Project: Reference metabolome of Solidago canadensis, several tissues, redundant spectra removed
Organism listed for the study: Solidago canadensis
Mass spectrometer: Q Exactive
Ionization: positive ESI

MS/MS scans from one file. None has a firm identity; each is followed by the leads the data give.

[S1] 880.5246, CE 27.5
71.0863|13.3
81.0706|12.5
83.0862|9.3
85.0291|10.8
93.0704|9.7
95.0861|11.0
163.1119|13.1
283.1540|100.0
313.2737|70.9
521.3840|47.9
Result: Ion C43H78NO17+, likely [M+NH4]+ of C43H74O17; structure open. Estimated probability 0.77.
Peak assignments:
- 71.0863 C5H11+
- 81.0706 C6H9+
- 83.0862 C6H11+
- 85.0291 C4H5O2+
- 93.0704 C7H9+
- 95.0861 C7H11+
- 163.1119 C11H15O+
- 283.1540 C15H23O5+
- 313.2737 C19H37O3+
- 521.3840 C31H53O6+

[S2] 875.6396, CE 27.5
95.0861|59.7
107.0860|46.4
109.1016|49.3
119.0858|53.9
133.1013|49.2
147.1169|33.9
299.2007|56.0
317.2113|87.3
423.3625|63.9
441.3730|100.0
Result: Low-mass fragments fit 147.1169 C11H15+, 133.1013 C10H13+, 119.0858 C9H11+, 109.1016 C8H13+, 107.0860 C8H11+, 95.0861 C7H11+.

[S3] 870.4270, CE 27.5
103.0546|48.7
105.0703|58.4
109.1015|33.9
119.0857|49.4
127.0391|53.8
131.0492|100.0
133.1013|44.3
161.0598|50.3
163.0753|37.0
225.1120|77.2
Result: Low-mass fragments fit 133.1013 C10H13+, 127.0391 C6H7O3+, 119.0857 C9H11+, 109.1015 C8H13+, 105.0703 C8H9+, 103.0546 C8H7+.

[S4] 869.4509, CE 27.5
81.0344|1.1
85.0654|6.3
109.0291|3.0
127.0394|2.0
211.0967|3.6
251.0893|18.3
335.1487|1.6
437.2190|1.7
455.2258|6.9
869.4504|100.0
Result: Tentative composition C42H70NaO17+. Estimated probability 0.80.
Structure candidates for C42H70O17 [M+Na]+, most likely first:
- CC(C)CC(=O)OCC1OC(COC(=O)CC(C)C)(OC2OC(CO)C(OC(=O)CC(C)C)C(O)C2OC(=O)CC(C)C)C(OC(=O)CC(C)C)C1OC(=O)CC(C)C (0.16)
- CC(C)CC(=O)OCC1OC(OC2(COC(=O)CC(C)C)OC(COC(=O)CC(C)C)C(OC(=O)CC(C)C)C2OC(=O)CC(C)C)C(O)C(OC(=O)CC(C)C)C1O (0.13)
- CC(C)CC(=O)OCC1OC(COC(=O)CC(C)C)(OC2OC(CO)C(O)C(OC(=O)CC(C)C)C2OC(=O)CC(C)C)C(OC(=O)CC(C)C)C1OC(=O)CC(C)C (0.06)
- CCC(C)C(=O)OCC1(OC2OC(COC(=O)CC(C)C)C(O)C(O)C2OC(=O)CC(C)C)OC(COC(=O)CC(C)C)C(OC(=O)C(C)CC)C1OC(=O)CC(C)C (0.03)
- something else (0.62)
Peak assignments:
- 81.0344 C5H5O+
- 85.0654 C5H9O+
- 109.0291 C6H5O2+
- 127.0394 C6H7O3+
- 211.0967 C11H15O4+
- 251.0893 C11H16NaO5+
- 335.1487 C18H23O6+
- 437.2190 C23H33O8+
- 455.2258 C21H36NaO9+
- 869.4504 C42H70NaO17+ precursor

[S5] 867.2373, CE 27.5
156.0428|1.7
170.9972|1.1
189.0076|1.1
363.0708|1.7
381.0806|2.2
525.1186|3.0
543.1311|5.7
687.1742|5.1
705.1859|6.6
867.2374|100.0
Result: Losses from the precursor: C6H10O5 to 705.1859, C6H12O6 to 687.1742, C12H20O10 to 543.1311.

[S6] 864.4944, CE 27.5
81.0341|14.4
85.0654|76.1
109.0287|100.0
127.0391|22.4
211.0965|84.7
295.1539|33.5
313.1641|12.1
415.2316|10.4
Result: Low-mass fragments fit 127.0391 C6H7O3+, 109.0287 C6H5O2+, 85.0654 C5H9O+, 81.0341 C5H5O+.

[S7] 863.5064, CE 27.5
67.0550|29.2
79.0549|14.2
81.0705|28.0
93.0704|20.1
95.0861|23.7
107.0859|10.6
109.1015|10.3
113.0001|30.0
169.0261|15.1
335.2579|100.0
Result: Low-mass fragments fit 109.1015 C8H13+, 107.0859 C8H11+, 95.0861 C7H11+, 93.0704 C7H9+, 81.0705 C6H9+, 79.0549 C6H7+.

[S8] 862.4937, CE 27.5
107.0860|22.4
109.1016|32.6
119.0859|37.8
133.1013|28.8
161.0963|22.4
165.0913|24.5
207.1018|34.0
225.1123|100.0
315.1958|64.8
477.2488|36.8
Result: Low-mass fragments fit 133.1013 C10H13+, 119.0859 C9H11+, 109.1016 C8H13+, 107.0860 C8H11+.

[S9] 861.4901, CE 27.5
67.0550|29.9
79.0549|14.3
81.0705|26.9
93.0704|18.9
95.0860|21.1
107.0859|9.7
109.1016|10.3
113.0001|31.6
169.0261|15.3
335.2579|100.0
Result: Low-mass fragments fit 109.1016 C8H13+, 107.0859 C8H11+, 95.0860 C7H11+, 93.0704 C7H9+, 81.0705 C6H9+, 79.0549 C6H7+.

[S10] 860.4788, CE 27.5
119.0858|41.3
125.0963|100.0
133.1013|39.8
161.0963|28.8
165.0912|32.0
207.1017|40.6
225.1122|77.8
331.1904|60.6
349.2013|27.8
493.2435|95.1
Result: Low-mass fragments fit 133.1013 C10H13+, 125.0963 C8H13O+, 119.0858 C9H11+.

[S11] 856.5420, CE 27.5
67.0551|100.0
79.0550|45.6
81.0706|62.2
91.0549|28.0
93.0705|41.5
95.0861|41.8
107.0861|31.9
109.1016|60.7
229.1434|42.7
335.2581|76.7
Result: Low-mass fragments fit 109.1016 C8H13+, 107.0861 C8H11+, 95.0861 C7H11+, 93.0705 C7H9+, 91.0549 C7H7+, 81.0706 C6H9+, 79.0550 C6H7+. Often a marker: 91.0549 (benzyl or tropylium); isomers are possible.

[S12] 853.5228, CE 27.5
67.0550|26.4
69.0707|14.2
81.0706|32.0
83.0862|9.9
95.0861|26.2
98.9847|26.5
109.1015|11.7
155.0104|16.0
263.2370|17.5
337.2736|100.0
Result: Low-mass fragments fit 109.1015 C8H13+, 95.0861 C7H11+, 83.0862 C6H11+, 81.0706 C6H9+.

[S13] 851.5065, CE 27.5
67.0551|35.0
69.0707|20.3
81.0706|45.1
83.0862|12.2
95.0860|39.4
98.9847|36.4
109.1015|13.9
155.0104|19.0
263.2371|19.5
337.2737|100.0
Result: Low-mass fragments fit 109.1015 C8H13+, 95.0860 C7H11+, 83.0862 C6H11+, 81.0706 C6H9+.

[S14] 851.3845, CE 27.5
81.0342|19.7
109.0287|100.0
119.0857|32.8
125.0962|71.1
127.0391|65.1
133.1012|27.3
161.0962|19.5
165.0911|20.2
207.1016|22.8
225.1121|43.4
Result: Low-mass fragments fit 133.1012 C10H13+, 127.0391 C6H7O3+, 125.0962 C8H13O+, 119.0857 C9H11+, 109.0287 C6H5O2+, 81.0342 C5H5O+.

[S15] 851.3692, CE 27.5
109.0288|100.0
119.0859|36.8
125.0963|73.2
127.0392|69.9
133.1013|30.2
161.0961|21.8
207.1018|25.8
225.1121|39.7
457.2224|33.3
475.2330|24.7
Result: Low-mass fragments fit 133.1013 C10H13+, 127.0392 C6H7O3+, 125.0963 C8H13O+, 119.0859 C9H11+, 109.0288 C6H5O2+.
